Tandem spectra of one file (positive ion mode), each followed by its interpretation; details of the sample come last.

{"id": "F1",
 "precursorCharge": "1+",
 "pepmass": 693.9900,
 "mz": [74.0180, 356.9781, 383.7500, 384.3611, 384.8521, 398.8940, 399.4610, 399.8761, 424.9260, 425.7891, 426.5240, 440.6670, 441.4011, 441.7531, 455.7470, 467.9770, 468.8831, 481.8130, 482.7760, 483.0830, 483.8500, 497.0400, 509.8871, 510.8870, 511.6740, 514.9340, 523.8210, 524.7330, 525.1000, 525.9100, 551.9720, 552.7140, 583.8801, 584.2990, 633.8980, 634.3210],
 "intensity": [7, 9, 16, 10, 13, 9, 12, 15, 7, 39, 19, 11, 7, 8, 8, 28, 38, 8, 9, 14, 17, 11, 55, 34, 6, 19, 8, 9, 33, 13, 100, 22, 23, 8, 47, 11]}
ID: Reads as inorganic or metal-containing ion. It comes off at 1730 s.

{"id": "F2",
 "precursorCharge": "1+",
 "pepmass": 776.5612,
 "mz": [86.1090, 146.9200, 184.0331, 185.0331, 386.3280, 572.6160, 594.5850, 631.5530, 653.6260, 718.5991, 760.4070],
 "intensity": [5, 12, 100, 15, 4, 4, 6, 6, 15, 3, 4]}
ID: Best ion formula, uncertain: C45H79NO7P+. A better scan would help confirm this. Some main peaks are unassigned, so the spectrum may be mixed. It comes off at 1730 s.

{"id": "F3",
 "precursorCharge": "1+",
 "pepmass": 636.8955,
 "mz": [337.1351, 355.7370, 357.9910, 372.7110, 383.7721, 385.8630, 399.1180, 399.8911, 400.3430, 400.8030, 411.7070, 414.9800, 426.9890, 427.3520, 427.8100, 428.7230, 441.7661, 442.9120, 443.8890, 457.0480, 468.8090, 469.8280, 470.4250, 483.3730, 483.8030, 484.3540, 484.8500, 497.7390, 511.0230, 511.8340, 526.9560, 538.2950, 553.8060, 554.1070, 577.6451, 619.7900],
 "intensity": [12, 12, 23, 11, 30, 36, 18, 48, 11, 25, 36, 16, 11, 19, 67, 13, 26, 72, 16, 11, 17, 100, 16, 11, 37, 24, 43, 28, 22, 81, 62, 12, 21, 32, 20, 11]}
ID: Reads as inorganic or metal-containing ion. It comes off at 1730 s.

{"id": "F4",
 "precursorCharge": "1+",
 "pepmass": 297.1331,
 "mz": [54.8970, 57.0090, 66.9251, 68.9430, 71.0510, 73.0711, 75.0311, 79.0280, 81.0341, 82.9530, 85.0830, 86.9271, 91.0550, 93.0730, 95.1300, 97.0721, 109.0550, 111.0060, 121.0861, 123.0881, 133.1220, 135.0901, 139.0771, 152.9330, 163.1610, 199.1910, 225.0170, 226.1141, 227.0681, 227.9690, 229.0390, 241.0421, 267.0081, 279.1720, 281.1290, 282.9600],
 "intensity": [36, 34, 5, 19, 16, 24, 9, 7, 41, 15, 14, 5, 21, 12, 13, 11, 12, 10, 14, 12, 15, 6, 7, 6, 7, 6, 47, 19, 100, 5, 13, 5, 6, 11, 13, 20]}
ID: No formula scored well. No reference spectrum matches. It comes off at 1731 s.

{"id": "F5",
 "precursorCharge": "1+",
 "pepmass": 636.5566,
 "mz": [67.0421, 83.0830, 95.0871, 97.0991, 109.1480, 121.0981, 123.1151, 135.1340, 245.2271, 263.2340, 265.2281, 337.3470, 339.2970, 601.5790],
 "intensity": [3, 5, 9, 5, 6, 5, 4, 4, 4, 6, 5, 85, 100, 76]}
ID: Best ion formula, uncertain: C39H74NO5+. Some main peaks are unassigned, so the spectrum may be mixed. It comes off at 1730 s.

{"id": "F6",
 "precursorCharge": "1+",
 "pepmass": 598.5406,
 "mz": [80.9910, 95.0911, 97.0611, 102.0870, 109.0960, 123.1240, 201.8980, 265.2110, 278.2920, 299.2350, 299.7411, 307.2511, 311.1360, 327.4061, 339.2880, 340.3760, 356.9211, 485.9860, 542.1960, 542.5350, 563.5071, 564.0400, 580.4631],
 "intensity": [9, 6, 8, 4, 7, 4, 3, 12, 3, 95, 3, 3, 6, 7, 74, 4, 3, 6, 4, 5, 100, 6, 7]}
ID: Best ion formula, uncertain: C36H72NO5+. Class: Glycerolipids. It comes off at 1730 s.
Fragment ions: 299.2350 C21H31O+; 339.2880 C21H39O3+

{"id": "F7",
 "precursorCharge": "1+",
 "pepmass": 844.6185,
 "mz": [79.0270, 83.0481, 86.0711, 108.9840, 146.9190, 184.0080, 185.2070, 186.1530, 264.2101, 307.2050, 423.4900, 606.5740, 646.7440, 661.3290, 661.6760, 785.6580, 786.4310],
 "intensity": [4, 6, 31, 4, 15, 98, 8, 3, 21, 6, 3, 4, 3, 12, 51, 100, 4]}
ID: Best ion formula, uncertain: C48H88NNaO7P+. A better scan would help confirm this. It comes off at 1731 s.

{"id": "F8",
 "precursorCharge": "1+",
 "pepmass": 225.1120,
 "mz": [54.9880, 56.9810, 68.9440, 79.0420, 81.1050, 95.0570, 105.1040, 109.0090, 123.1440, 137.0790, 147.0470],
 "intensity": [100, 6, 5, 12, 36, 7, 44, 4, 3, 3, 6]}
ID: Ion formula C12H17O4+; adduct and structure open. A better scan would help confirm this. Some main peaks are unassigned, so the spectrum may be mixed. It comes off at 1730 s.

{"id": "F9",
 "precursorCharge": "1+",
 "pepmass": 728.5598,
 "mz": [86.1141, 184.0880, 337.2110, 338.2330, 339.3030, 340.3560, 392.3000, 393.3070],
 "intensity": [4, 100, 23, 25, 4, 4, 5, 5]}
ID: Best ion formula, uncertain: C41H79NO7P+. A better scan would help confirm this. It comes off at 1730 s.
Fragment ions: 339.3030 C25H39+; 340.3560 C22H46NO+

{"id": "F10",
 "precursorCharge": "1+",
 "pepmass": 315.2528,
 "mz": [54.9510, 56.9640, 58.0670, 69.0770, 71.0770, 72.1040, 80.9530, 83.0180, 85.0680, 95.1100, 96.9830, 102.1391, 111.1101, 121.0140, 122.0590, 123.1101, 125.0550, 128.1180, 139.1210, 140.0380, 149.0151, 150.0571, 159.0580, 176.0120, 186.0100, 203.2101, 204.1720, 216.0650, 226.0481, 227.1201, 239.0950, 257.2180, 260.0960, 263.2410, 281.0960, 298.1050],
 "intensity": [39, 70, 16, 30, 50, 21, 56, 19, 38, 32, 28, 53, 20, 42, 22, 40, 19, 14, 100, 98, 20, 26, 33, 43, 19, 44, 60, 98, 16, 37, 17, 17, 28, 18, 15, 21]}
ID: Best ion formula, uncertain: C18H35O4+. A better scan would help confirm this. Some main peaks are unassigned, so the spectrum may be mixed. It comes off at 1731 s.

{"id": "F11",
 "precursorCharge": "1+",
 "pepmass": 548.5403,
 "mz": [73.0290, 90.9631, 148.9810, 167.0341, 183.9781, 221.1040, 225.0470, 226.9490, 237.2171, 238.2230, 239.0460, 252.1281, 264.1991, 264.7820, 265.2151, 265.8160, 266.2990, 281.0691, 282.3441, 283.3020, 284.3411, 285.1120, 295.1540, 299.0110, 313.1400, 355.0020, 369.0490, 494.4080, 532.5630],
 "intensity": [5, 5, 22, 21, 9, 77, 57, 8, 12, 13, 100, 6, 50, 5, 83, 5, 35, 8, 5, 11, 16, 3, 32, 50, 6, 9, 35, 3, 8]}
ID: Ion formula C36H70NO2+; adduct and structure open. A better scan would help confirm this. Some main peaks are unassigned, so the spectrum may be mixed. It comes off at 1731 s.

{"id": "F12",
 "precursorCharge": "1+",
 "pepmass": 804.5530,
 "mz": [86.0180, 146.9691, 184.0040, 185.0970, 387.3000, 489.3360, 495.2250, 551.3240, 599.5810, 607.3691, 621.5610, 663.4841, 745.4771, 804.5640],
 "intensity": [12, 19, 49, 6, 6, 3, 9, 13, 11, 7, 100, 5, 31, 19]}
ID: Ion formula C46H79NO8P+; adduct and structure open. Class: Glycerophospholipids. A better scan would help confirm this. It comes off at 1730 s.
Fragment ions: 387.3000 C22H44O3P+; 621.5610 C43H73O2+; 745.4771 C43H70O8P+

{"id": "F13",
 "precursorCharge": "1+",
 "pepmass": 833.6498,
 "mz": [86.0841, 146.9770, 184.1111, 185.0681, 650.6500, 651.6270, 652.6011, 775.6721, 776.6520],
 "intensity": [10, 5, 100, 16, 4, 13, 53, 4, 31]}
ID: Likely formula C47H91N2O6P ([M+Na]+, ion C47H91N2NaO6P+). Class: Sphingolipids. A better scan would help confirm this. It comes off at 1730 s.
Fragment ions: 184.1111 C13H14N+; 652.6011 C44H78NO2+

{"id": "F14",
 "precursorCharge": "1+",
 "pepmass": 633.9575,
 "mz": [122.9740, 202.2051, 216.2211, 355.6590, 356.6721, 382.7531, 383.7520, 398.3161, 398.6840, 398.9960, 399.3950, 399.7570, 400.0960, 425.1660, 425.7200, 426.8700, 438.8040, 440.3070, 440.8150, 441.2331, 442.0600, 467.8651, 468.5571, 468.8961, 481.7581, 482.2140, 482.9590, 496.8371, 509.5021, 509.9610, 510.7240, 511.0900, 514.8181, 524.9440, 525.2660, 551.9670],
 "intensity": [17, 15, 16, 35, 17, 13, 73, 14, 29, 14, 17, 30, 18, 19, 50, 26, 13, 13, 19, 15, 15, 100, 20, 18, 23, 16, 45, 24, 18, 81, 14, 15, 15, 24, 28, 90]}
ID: Reads as inorganic or metal-containing ion. It comes off at 1731 s.

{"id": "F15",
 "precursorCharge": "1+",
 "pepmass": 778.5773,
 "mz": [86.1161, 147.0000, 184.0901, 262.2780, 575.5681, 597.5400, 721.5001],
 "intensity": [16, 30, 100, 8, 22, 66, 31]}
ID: Best ion formula, uncertain: C45H81NO7P+. A better scan would help confirm this. It comes off at 1730 s.

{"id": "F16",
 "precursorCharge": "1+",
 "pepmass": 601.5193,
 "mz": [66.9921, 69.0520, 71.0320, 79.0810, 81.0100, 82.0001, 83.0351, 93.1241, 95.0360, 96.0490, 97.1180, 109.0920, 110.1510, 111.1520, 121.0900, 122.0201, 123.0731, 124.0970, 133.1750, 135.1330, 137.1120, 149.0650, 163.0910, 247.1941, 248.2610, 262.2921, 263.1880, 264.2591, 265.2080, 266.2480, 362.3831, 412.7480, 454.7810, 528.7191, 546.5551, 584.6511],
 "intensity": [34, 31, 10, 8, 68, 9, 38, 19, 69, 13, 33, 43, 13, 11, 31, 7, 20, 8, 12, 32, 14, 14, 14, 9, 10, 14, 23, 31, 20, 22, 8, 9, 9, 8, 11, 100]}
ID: Ion formula C39H69O4+; adduct and structure open. A better scan would help confirm this. Some main peaks are unassigned, so the spectrum may be mixed. It comes off at 1730 s.

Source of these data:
Organism or sample type: Homo sapiens
MS platform: Orbitrap Eclipse
Material: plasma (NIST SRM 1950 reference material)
Method: MS/MS in quadrupole linear ion trap
Title: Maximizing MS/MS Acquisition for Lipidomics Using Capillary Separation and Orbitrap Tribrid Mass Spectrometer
